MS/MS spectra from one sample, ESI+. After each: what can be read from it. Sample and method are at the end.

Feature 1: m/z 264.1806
91.054: 0.50 (C7H7+ (loss of C5H19NO5))
101.060: 1.00 (C5H9O2+ (loss of C7H17NO3))
111.044: 0.41 (C6H7O2+ (loss of C6H19NO3))
129.055: 0.48
147.065: 0.40 (C6H11O4+ (loss of C6H15NO))
148.113: 0.12
149.096: 0.16 (C10H13O+ (loss of C2H13NO4))
151.076: 0.14 (C9H11O2+ (loss of C3H15NO3))
172.133: 0.21 (C9H18NO2+ (loss of C3H8O3))
204.101: 0.16
211.096: 0.14
218.083: 0.12
218.117: 0.23
218.155: 0.10
219.065: 0.12
229.106: 0.18
232.097: 0.12
236.129: 0.10
246.076: 0.27
246.112: 0.47
246.150: 0.23
247.118: 0.25
Interpretation: Tentative composition C12H26NO5+. Confidence 0.75. It comes off at 4.2 min.

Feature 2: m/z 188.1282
79.054: 0.10 (C6H7+ (loss of C3H11NO3))
81.070: 0.04 (C6H9+ (loss of C3H9NO3))
83.086: 0.12 (C6H11+ (loss of C3H7NO3))
86.060: 0.03
93.070: 0.06 (C7H9+ (loss of C2H9NO3))
97.101: 0.29 (C7H13+ (loss of C2H5NO3))
100.112: 0.03
107.086: 0.41 (C8H11+ (loss of CH7NO3))
109.101: 0.03
111.080: 0.08 (C7H11O+ (loss of C2H7NO2))
124.112: 0.16 (C8H14N+ (loss of CH2O2 + H2O))
125.096: 0.52 (C8H13O+ (loss of CH5NO2))
135.080: 0.33 (C9H11O+ (loss of 2 H2O + NH3))
142.123: 0.22 (C8H16NO+ (loss of CH2O2))
152.107: 0.18 (C9H14NO+ (loss of 2 H2O))
153.091: 0.48 (C9H13O2+ (loss of H2O + NH3))
170.118: 1.00 (C9H16NO2+ (loss of H2O))
171.102: 0.12 (C9H15O3+ (loss of NH3))
Interpretation: [M+H]+ of C9H17NO3; best candidate, uncertain: 9-amino-9-oxononanoic acid, NC(=O)CCCCCCCC(=O)O. Confidence 0.53. It comes off at 4.0 min.
Structure candidates for C9H17NO3 [M+H]+, most likely first: 9-amino-9-oxononanoic acid, NC(=O)CCCCCCCC(=O)O 0.53 | 8-amino-7-oxononanoic acid, CC(N)C(=O)CCCCCC(=O)O 0.07 | 8-amino-2-methyl-8-oxooctanoic acid, CC(CCCCCC(N)=O)C(=O)O 0.05 | something else 0.35

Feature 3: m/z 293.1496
122.060: 0.13 (C7H8NO+ (loss of C8H13NO3))
124.076: 0.40 (C7H10NO+ (loss of C8H11NO3))
136.076: 0.04 (C8H10NO+ (loss of C7H11NO3))
138.091: 0.04 (C8H12NO+ (loss of C7H9NO3))
145.101: 0.05 (C11H13+ (loss of C4H8N2O4))
152.071: 0.07 (C8H10NO2+ (loss of C7H11NO2))
159.117: 0.06 (C12H15+ (loss of C3H6N2O4))
163.112: 0.05 (C11H15O+ (loss of C4H6N2O3))
173.096: 0.05 (C12H13O+ (loss of C3H8N2O3))
187.112: 0.07 (C13H15O+ (loss of C2H6N2O3))
201.091: 0.05 (C13H13O2+ (loss of C2H8N2O2))
202.123: 0.04 (C13H16NO+ (loss of C2H5NO3))
204.138: 0.06 (C13H18NO+ (loss of C2H3NO3))
215.106: 0.04 (C14H15O2+ (loss of CH6N2O2))
229.120: 0.05
230.118: 0.06 (C14H16NO2+ (loss of CH5NO2))
232.134: 0.04 (C14H18NO2+ (loss of CH3NO2))
247.143: 0.07
248.128: 0.13 (C14H18NO3+ (loss of CH3NO))
275.138: 0.19
276.123: 0.10 (C15H18NO4+ (loss of NH3))
293.150: 1.00 (C15H21N2O4+ (precursor))
Interpretation: C15H21N2O4+; most likely C15H20N2O4 as [M+H]+. No structure assigned. Confidence 0.88. It comes off at 4.1 min.

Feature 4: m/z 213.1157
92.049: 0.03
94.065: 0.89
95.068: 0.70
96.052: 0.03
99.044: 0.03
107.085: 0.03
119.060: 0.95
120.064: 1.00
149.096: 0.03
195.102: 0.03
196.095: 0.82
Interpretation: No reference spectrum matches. No confident formula. Small ions: 94.065 C6H8N+. It comes off at 4.1 min.

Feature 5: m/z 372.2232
89.060: 0.44 (C4H9O2+)
99.081: 0.07 (C6H11O+)
114.091: 0.12
117.055: 1.00 (C5H9O3+)
133.086: 0.35 (C6H13O3+)
161.081: 0.11 (C7H13O4+)
177.112: 0.06 (C8H17O4+ (loss of C7H17NO5))
242.175: 0.13 (C13H24NO3+ (loss of C2H10O6))
245.117: 0.07
259.202: 0.08
273.112: 0.10
291.123: 0.15
301.107: 0.06
301.144: 0.05
309.133: 0.10
319.118: 0.17
319.154: 0.08
337.128: 0.25
337.165: 0.07
355.139: 0.13
355.194: 0.08
355.234: 0.10
Interpretation: [M+NH4]+ of C15H30O9; a weak lead is COC(=O)COCCOCCOCCOCCOCCOCCO or something close to it. Confidence 0.51. It comes off at 4.2 min.
Structure candidates for C15H30O9 [M+NH4]+, most likely first: COC(=O)COCCOCCOCCOCCOCCOCCO 0.17 | O=C(O)CCOCCOCCOCCOCCOCCOCCO 0.04 | something else 0.79

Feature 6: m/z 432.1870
87.044: 0.06 (C4H7O2+)
89.060: 1.00 (C4H9O2+)
133.086: 0.73 (C6H13O3+)
177.112: 0.18 (C8H17O4+)
273.112: 0.04
287.128: 0.06 (C17H19O4+ (loss of C2H11NO6))
291.122: 0.04
305.102: 0.04 (C16H17O6+ (loss of C3H13NO4))
305.138: 0.04 (C17H21O5+ (loss of C2H9NO5))
315.123: 0.06 (C18H19O5+ (loss of CH11NO5))
333.096: 0.06 (C17H17O7+ (loss of C2H13NO3))
333.133: 0.10 (C18H21O6+ (loss of CH9NO4))
337.128: 0.04
351.107: 0.09 (C17H19O8+ (loss of C2H11NO2))
351.144: 0.10 (C18H23O7+ (loss of CH7NO3))
361.128: 0.09 (C19H21O7+ (loss of H9NO3))
369.118: 0.05 (C17H21O9+ (loss of C2H9NO))
379.100: 0.06
379.139: 0.14 (C19H23O8+ (loss of 2 H2O + NH3))
397.111: 0.08
397.149: 0.10 (C19H25O9+ (loss of H2O + NH3))
415.254: 0.17
Interpretation: Tentative composition C19H30NO10+. Confidence 0.81. It comes off at 4.0 min.

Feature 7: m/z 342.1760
87.044: 0.12 (C4H7O2+)
89.060: 0.05 (C4H9O2+)
103.039: 0.27 (C4H7O3+)
103.075: 0.08 (C5H11O2+)
117.055: 1.00 (C5H9O3+)
127.075: 0.10 (C7H11O2+)
133.086: 0.03
157.086: 0.03
161.081: 0.05 (C7H13O4+ (loss of C6H15NO5))
215.107: 0.03
219.123: 0.03
233.117: 0.03
243.102: 0.03
261.112: 0.07
267.144: 0.03
279.122: 0.04
289.107: 0.06
289.143: 0.03
307.119: 0.11
307.176: 0.03
324.144: 0.03
325.125: 0.09
Interpretation: [M+NH4]+ of C13H24O9; a weak lead is COC(=O)COCCOCCOCCOCCOCC(=O)O or something close to it. Confidence 0.51. It comes off at 4.0 min.
Structure candidates for C13H24O9 [M+NH4]+, most likely first: COC(=O)COCCOCCOCCOCCOCC(=O)O 0.24 | something else 0.76

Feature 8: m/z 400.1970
127.075: 0.16 (C7H11O2+)
229.123: 0.20
231.102: 0.18
245.118: 0.19
257.118: 0.17 (C16H17O3+ (loss of C3H13NO5))
259.097: 0.16
273.112: 0.30 (C16H17O4+ (loss of C3H13NO4))
275.128: 0.17 (C16H19O4+ (loss of C3H11NO4))
283.133: 0.20 (C18H19O3+ (loss of CH11NO5))
291.123: 0.20 (C16H19O5+ (loss of C3H11NO3))
301.107: 0.38 (C17H17O5+ (loss of C2H13NO3))
301.144: 0.39 (C18H21O4+ (loss of CH9NO4))
319.118: 0.62 (C17H19O6+ (loss of C2H11NO2))
319.154: 0.29 (C18H23O5+ (loss of CH7NO3))
329.102: 0.20
329.139: 0.27 (C19H21O5+ (loss of H9NO3))
337.129: 0.41 (C17H21O7+ (loss of C2H9NO))
347.112: 0.60
347.150: 0.50 (C19H23O6+ (loss of 2 H2O + NH3))
365.123: 1.00
365.161: 0.38
383.134: 0.50
Interpretation: C19H30NO8+; most likely C19H26O8 as [M+NH4]+. No structure assigned. Confidence 0.94. It comes off at 4.2 min.

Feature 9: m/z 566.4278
96.081: 0.12 (C6H10N+)
97.065: 0.01
113.107: 0.06 (C6H13N2+)
114.091: 0.44 (C6H12NO+)
132.102: 0.01
208.181: 0.02 (C12H22N3+)
209.165: 0.35 (C12H21N2O+)
210.149: 0.01
226.192: 0.11 (C12H24N3O+)
227.175: 0.04 (C12H23N2O2+)
228.160: 0.13 (C12H22NO3+)
321.265: 0.03
322.249: 0.24 (C18H32N3O2+)
339.276: 0.06 (C18H35N4O2+)
340.260: 0.02 (C18H34N3O3+)
341.243: 0.04 (C18H33N2O4+)
434.350: 0.02 (C24H44N5O2+ (loss of C6H12O3))
435.333: 0.19 (C24H43N4O3+ (loss of C6H13NO2))
452.360: 0.02
453.343: 0.05 (C24H45N4O4+ (loss of C6H11NO))
548.417: 0.43 (C30H54N5O4+ (loss of H2O))
566.428: 1.00 (C30H56N5O5+ (precursor))
Interpretation: [M+H]+ of C30H55N5O5; best candidate, uncertain: O=C1CCCCCNC(=O)CCCCCNC(=O)CCCCCNC(=O)CCCCCNC(=O)CCCCCN1. Confidence 0.58. It comes off at 4.8 min.
Structure candidates for C30H55N5O5 [M+H]+, most likely first: O=C1CCCCCNC(=O)CCCCCNC(=O)CCCCCNC(=O)CCCCCNC(=O)CCCCCN1 0.58 | something else 0.42

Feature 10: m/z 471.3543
79.054: 0.01 (C6H7+)
96.081: 0.06 (C6H10N+)
113.107: 0.02 (C6H13N2+)
114.091: 0.21 (C6H12NO+)
132.102: 0.02 (C6H14NO2+)
209.165: 0.09 (C12H21N2O+)
210.149: 0.01 (C12H20NO2+)
226.192: 0.02 (C12H24N3O+)
227.176: 0.11 (C12H23N2O2+)
228.160: 0.17 (C12H22NO3+)
245.186: 0.09 (C12H25N2O3+)
322.249: 0.05 (C18H32N3O2+ (loss of C6H15NO3))
340.260: 0.05 (C18H34N3O3+ (loss of C6H13NO2))
341.244: 0.08 (C18H33N2O4+ (loss of C6H14N2O))
358.271: 0.14 (C18H36N3O4+ (loss of C6H11NO))
408.127: 0.01
435.334: 0.01 (C24H43N4O3+ (loss of 2 H2O))
436.129: 0.02
436.182: 0.01
453.344: 0.07 (C24H45N4O4+ (loss of H2O))
454.327: 0.04 (C24H44N3O5+ (loss of NH3))
471.355: 1.00 (C24H47N4O5+ (precursor))
Interpretation: [M+H]+ of C24H46N4O5; best candidate, uncertain: NCCCCCC(=O)NCCCCCC(=O)NCCCCCC(=O)NCCCCCC(=O)O. Confidence 0.59. It comes off at 3.9 min.
Structure candidates for C24H46N4O5 [M+H]+, most likely first: NCCCCCC(=O)NCCCCCC(=O)NCCCCCC(=O)NCCCCCC(=O)O 0.59 | something else 0.41

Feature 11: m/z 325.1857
81.070: 0.56 (C6H9+)
87.044: 0.27 (C4H7O2+)
89.060: 0.81 (C4H9O2+)
99.081: 0.80 (C6H11O+)
103.039: 0.30 (C4H7O3+)
133.086: 1.00 (C6H13O3+ (loss of C8H16O5))
143.107: 0.42 (C8H15O2+ (loss of C6H14O6))
145.101: 0.28 (C11H13+ (loss of C3H16O8))
173.096: 0.28 (C12H13O+ (loss of C2H16O7))
201.091: 0.29
215.107: 0.38
219.101: 0.32
233.117: 0.31
243.102: 0.33
261.113: 0.42
279.122: 0.33
289.108: 0.35
289.144: 0.28
307.121: 0.52
307.158: 0.31
308.151: 0.35
325.184: 0.38 (C14H29O8+ (precursor))
Interpretation: C14H29O8+; most likely C14H28O8 as [M+H]+. No structure assigned. Confidence 0.89. It comes off at 4.4 min.

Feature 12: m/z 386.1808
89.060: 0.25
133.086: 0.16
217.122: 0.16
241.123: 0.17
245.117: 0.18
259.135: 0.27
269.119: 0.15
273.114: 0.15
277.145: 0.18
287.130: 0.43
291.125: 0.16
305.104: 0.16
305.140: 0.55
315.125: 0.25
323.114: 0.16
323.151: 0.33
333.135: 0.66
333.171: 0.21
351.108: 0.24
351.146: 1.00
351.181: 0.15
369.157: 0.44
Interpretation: Tentative composition C18H28NO8+. A better scan would help confirm this. It comes off at 4.8 min.

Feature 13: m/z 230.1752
84.081: 0.02
112.112: 0.30 (C7H14N+ (loss of C5H10O3))
130.123: 0.35 (C7H16NO+ (*N1CCCCC1CCO))
174.113: 1.00 (C8H16NO3+ (*OC(=O)N1CCCCC1CCO))
230.175: 0.34 (C12H24NO3+ (precursor))
Interpretation: [M+H]+ of C12H23NO3, probably Icaridin, CCC(C)OC(=O)N1CCCCC1CCO. Confidence 0.81. It comes off at 4.6 min.
Structure candidates for C12H23NO3 [M+H]+, most likely first: Icaridin, CCC(C)OC(=O)N1CCCCC1CCO 0.81 | something else 0.19

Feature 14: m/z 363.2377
81.070: 0.13 (C6H9+)
93.070: 0.08 (C7H9+)
95.049: 0.15 (C6H7O+)
95.086: 0.09 (C7H11+)
97.101: 0.07 (C7H13+)
107.086: 0.08 (C8H11+)
109.065: 0.44 (C7H9O+)
119.086: 0.07 (C9H11+)
121.101: 0.09 (C9H13+)
123.080: 0.29 (C8H11O+)
125.096: 0.08 (C8H13O+)
127.075: 0.06 (C7H11O2+)
131.086: 0.07 (C10H11+)
145.101: 0.08 (C11H13+)
149.096: 0.17 (C10H13O+)
159.117: 0.06 (C12H15+)
219.138: 0.07
221.154: 0.07
223.133: 0.06
237.148: 0.13
273.185: 0.25 (C18H25O2+ (loss of H10O5))
291.196: 1.00 (C18H27O3+ (loss of H8O4))
Interpretation: C18H35O7+; most likely C18H34O7 as [M+H]+. No structure assigned. Confidence 0.83. It comes off at 4.8 min.

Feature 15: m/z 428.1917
104.107: 0.27
184.073: 0.27 (C9H12O4+•)
241.123: 0.25
273.112: 0.28
283.133: 0.31 (C18H19O3+ (loss of C2H11NO6))
301.108: 0.36 (C17H17O5+ (loss of C3H13NO4))
301.144: 0.41 (C18H21O4+ (loss of C2H9NO5))
311.128: 0.31 (C19H19O4+ (loss of CH11NO5))
319.118: 0.29 (C17H19O6+ (loss of C3H11NO3))
329.102: 0.37 (C18H17O6+ (loss of C2H13NO3))
329.139: 0.72 (C19H21O5+ (loss of CH9NO4))
347.112: 0.63 (C18H19O7+ (loss of C2H11NO2))
347.150: 0.65 (C19H23O6+ (loss of CH7NO3))
357.134: 0.51 (C20H21O6+ (loss of H9NO3))
365.123: 0.53 (C18H21O8+ (loss of C2H9NO))
365.161: 0.26
375.106: 0.53
375.145: 0.93 (C20H23O7+ (loss of 2 H2O + NH3))
393.118: 1.00
393.156: 0.90 (C20H25O8+ (loss of H2O + NH3))
411.128: 0.47
411.168: 0.33
Interpretation: Ion formula C20H30NO9+; adduct and structure open. Confidence 1.00. It comes off at 4.1 min.

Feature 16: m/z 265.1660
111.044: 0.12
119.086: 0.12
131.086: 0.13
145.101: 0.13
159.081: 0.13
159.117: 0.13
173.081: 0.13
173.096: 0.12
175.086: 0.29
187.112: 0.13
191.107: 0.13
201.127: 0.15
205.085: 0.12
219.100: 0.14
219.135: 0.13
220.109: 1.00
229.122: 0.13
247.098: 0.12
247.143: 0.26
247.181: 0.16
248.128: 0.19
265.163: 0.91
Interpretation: Tentative composition C12H25O6+. A better scan would help confirm this. Much of the strong signal is not assigned to this ion. It comes off at 4.5 min.

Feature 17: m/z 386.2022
87.044: 0.29 (C4H7O2+)
89.060: 0.21 (C4H9O2+)
103.039: 0.39 (C4H7O3+)
103.075: 0.08 (C5H11O2+)
117.055: 1.00 (C5H9O3+)
127.075: 0.74 (C7H11O2+)
133.086: 0.15 (C6H13O3+)
157.086: 0.14 (C8H13O3+)
161.081: 0.11 (C7H13O4+)
287.128: 0.12
305.102: 0.08
305.138: 0.15
315.122: 0.09
323.112: 0.07
323.149: 0.07
333.096: 0.07
333.133: 0.18
351.107: 0.14
351.144: 0.21
351.201: 0.16
369.117: 0.07
369.155: 0.09
Interpretation: Tentative composition C15H32NO10+. Confidence 0.64. It comes off at 4.3 min.

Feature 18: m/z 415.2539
87.044: 0.07 (C4H7O2+)
89.060: 1.00 (C4H9O2+ (*CCOCCO))
109.065: 0.05 (C7H9O+)
133.086: 0.62 (C6H13O3+ (*CCOCCOCCO))
135.081: 0.04
159.081: 0.05 (C11H11O+)
177.112: 0.11 (C8H17O4+ (*CCOCCOCCOCCO))
287.128: 0.04
288.130: 0.04
315.123: 0.05
316.126: 0.08
333.134: 0.05
334.136: 0.09
344.120: 0.04
351.146: 0.04
352.147: 0.06
361.129: 0.04
362.131: 0.13
379.137: 0.04
380.103: 0.04
380.142: 0.15
398.151: 0.08
Interpretation: [M+H]+ of C18H38O10, probably Nonaethylene glycol, OCCOCCOCCOCCOCCOCCOCCOCCOCCO. A better scan would help confirm this. Confidence 0.77. It comes off at 3.9 min.
Structure candidates for C18H38O10 [M+H]+, most likely first: Nonaethylene glycol, OCCOCCOCCOCCOCCOCCOCCOCCOCCO 0.77 | something else 0.23

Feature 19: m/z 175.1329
75.044: 0.30 (C3H7O2+ (loss of C6H12O))
79.054: 0.21 (C6H7+ (loss of C3H12O3))
81.070: 0.21 (C6H9+ (loss of C3H10O3))
83.049: 0.09 (C5H7O+ (loss of C4H12O2))
83.086: 0.09 (C6H11+ (loss of C3H8O3))
91.054: 0.19 (C7H7+ (loss of C2H12O3))
97.065: 1.00 (C6H9O+ (loss of C3H10O2))
99.081: 0.10 (C6H11O+ (loss of C3H8O2))
105.070: 0.14 (C8H9+ (loss of CH10O3))
111.044: 0.15
115.075: 0.89 (C6H11O2+ (loss of C3H8O))
117.091: 0.77 (C6H13O2+ (loss of C3H6O))
119.086: 0.28
129.055: 0.08
129.070: 0.13
131.086: 0.09
133.101: 0.13
147.081: 0.22
147.117: 0.10
156.998: 0.15
157.076: 0.12
157.101: 0.12
Interpretation: C9H19O3+; most likely C9H18O3 as [M+H]+. No structure assigned. Confidence 0.86. It comes off at 4.5 min.

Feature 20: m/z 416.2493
87.044: 0.11 (C4H7O2+)
89.060: 0.90 (C4H9O2+)
99.080: 0.23 (C6H11O+)
117.055: 1.00 (C5H9O3+)
133.086: 0.57 (C6H13O3+)
161.081: 0.10 (C7H13O4+)
177.112: 0.17 (C8H17O4+)
289.107: 0.09
289.143: 0.10
299.128: 0.11
317.102: 0.12
317.138: 0.21
335.112: 0.20
335.149: 0.20
345.133: 0.17
353.122: 0.15
363.106: 0.16
363.144: 0.29
381.117: 0.24
381.155: 0.27
399.119: 0.09
399.262: 0.24
Interpretation: [M+NH4]+ of C17H34O10; a weak lead is COC(=O)COCCOCCOCCOCCOCCOCCOCCO or something close to it. Confidence 0.52. It comes off at 4.4 min.
Structure candidates for C17H34O10 [M+NH4]+, most likely first: COC(=O)COCCOCCOCCOCCOCCOCCOCCO 0.38 | something else 0.62

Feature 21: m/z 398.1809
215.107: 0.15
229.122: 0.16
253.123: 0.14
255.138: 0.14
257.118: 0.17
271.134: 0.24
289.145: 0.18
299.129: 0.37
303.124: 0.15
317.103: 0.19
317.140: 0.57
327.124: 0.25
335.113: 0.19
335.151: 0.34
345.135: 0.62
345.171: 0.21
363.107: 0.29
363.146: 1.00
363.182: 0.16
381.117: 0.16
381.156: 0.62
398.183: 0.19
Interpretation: C19H28NO8+; most likely C19H24O8 as [M+NH4]+. No structure assigned. It comes off at 4.5 min.

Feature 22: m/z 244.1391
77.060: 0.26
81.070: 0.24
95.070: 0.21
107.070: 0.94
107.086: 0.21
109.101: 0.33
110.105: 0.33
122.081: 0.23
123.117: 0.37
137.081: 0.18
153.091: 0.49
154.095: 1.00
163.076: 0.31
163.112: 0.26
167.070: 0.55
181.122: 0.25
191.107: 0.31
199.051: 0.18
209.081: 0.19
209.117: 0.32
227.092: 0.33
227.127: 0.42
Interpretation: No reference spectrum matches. No confident formula. Small ions: 137.081 C5H13O4+, 122.081 C4H12NO3+, 107.070 C4H11O3+, 77.060 C3H9O2+. It comes off at 4.7 min.

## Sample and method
Source given for the study: environmental samples
Acquired on: Q Exactive
Preparation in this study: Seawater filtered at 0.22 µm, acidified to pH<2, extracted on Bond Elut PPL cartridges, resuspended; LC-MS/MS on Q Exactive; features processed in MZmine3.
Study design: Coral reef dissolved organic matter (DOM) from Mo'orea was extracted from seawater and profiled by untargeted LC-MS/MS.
Method: Q Exactive LC-MS/MS, PPL extract
Setting: coral reef, Mo'orea
Material: seawater DOM (PPL extract)
Title: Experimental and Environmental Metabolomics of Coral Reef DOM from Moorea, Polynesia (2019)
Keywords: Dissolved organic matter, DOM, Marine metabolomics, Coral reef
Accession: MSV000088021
